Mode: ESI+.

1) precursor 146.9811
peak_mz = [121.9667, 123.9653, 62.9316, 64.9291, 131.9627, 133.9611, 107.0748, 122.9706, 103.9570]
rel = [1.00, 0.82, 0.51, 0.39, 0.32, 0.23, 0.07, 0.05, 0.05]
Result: Reads as inorganic or metal-containing ion. Retention 12.1 min.

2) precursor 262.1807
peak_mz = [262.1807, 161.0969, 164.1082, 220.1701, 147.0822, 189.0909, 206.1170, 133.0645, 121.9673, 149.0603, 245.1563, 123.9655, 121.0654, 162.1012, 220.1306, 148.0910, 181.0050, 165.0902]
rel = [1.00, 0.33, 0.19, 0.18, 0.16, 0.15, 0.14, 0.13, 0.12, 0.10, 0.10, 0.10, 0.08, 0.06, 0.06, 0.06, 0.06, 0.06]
label = ["precursor", "C11H13O+", "", "C14H22NO+ loss of C2H2O", "", "C12H13O2+ loss of C4H11N", "C12H16NO2+ loss of C4H8", "C9H9O+", "", "C9H9O2+", "", "", "C8H9O+", "", "", "", "", "C10H13O2+ loss of C6H11N"]
Result: Ion formula C16H24NO2+; adduct and structure open. A better scan would help confirm this. Retention 12.2 min.

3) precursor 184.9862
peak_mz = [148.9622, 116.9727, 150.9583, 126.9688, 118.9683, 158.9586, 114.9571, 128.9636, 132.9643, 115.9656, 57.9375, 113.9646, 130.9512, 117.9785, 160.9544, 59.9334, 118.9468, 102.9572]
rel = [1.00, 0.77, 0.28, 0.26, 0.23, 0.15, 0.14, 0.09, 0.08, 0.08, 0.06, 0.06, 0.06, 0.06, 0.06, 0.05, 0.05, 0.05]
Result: Reads as inorganic or metal-containing ion. Retention 12.2 min.

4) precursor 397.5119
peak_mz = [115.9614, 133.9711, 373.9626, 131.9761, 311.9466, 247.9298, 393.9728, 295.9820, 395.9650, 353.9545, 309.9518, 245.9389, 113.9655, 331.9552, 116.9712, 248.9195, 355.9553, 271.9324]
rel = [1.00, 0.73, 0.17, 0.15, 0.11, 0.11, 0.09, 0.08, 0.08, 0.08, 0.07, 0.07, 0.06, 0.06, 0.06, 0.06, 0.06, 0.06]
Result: Reads as inorganic or metal-containing ion. Retention 12.5 min.

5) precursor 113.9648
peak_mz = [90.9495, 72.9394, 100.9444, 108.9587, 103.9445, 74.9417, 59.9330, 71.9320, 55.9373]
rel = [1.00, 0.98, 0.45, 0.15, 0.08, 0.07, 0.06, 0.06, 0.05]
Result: Reads as inorganic or metal-containing ion. Retention 12.3 min.

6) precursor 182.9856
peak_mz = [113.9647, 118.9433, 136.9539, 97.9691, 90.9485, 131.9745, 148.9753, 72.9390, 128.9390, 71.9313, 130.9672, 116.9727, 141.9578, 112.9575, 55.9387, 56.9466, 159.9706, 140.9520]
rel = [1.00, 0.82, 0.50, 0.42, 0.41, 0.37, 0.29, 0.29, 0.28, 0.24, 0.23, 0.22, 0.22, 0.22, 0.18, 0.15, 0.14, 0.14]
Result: Reads as inorganic or metal-containing ion. Retention 12.4 min.

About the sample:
Organism: Mus musculus
MS platform: impact
Run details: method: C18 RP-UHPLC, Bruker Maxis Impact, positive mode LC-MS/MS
